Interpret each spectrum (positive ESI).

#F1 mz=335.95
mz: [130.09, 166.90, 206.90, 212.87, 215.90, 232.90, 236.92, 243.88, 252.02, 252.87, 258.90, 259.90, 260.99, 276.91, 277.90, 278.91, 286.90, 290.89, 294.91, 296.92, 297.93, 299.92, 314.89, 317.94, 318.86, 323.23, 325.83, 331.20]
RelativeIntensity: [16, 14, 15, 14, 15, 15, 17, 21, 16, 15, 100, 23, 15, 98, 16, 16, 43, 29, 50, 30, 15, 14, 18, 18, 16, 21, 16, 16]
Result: Likely inorganic or metal-containing ion. (p = 0.65). RT = 13.5 min

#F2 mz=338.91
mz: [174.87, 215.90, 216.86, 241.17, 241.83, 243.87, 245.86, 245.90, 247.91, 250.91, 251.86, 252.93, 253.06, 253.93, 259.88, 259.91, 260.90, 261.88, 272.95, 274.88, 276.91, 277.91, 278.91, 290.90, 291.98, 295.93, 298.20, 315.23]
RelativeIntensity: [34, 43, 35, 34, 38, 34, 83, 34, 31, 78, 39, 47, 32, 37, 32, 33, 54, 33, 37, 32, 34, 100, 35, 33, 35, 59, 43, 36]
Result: Likely inorganic or metal-containing ion. (p = 0.65). RT = 13.6 min

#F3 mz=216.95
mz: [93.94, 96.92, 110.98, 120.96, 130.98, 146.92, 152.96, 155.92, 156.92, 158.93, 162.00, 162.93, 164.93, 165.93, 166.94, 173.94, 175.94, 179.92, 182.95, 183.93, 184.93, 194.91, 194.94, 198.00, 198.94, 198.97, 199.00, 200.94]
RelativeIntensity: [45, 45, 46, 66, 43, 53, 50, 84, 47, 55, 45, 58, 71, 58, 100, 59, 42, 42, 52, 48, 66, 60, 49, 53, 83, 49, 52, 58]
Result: Likely inorganic or metal-containing ion. (p = 0.65). RT = 13.6 min

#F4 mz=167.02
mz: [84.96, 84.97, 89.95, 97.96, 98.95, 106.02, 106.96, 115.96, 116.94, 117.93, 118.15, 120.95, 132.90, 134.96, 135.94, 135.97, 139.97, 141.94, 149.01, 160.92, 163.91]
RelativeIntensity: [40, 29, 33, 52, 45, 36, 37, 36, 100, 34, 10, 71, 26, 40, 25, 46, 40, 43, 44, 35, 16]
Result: Likely inorganic or metal-containing ion. (p = 0.65). RT = 13.9 min

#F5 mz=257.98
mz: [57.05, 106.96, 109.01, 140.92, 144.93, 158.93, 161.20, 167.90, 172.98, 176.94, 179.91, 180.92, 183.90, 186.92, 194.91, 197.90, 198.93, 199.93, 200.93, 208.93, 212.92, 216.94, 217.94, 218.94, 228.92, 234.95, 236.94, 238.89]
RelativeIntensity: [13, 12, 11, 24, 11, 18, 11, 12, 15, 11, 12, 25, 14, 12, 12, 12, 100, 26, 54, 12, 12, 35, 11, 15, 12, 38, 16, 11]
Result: Likely inorganic or metal-containing ion. (p = 0.65). RT = 13.9 min

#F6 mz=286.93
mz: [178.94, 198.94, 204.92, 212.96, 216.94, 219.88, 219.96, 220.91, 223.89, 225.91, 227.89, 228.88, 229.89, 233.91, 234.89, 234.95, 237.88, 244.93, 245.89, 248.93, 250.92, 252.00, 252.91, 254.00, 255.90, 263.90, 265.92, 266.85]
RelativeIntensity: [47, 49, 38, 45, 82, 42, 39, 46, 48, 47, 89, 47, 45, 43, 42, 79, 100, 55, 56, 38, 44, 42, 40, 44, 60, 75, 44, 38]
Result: Likely inorganic or metal-containing ion. (p = 0.65). RT = 14.0 min

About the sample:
Listed for the study as a whole: Acropora yongei, Pocillopora damicornis, Bryopsis, Halimeda
MS platform: maXis
Run details: method: maXis instrument
Data set: coral-algae laboratory interaction experiments
